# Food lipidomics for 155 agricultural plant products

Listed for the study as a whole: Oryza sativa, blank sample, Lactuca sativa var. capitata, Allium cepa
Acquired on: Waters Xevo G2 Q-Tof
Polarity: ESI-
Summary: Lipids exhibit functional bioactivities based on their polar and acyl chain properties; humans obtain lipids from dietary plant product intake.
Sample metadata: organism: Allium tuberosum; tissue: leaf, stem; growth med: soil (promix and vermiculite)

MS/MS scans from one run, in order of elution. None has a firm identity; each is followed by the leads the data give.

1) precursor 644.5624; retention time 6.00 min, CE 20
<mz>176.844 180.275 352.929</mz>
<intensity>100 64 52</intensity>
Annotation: The ion is C41H74NO4-. This ion alone may not settle the call. Some main peaks are unassigned, so the spectrum may be mixed.

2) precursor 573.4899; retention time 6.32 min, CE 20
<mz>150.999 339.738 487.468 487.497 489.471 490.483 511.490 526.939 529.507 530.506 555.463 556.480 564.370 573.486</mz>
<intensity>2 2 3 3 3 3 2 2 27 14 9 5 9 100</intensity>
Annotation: The ion is C37H65O4-. This scan alone may not settle the call.

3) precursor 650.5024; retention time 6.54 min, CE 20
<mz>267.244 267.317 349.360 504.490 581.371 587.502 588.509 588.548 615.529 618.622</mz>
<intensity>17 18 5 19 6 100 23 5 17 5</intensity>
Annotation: Reads as inorganic or metal-containing ion. This scan alone may not settle the call.

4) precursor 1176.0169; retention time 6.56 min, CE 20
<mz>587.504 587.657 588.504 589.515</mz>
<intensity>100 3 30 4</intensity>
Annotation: The ion is C76H135O8-. This ion alone may not settle the call. Some main peaks are unassigned, so the spectrum may be mixed.
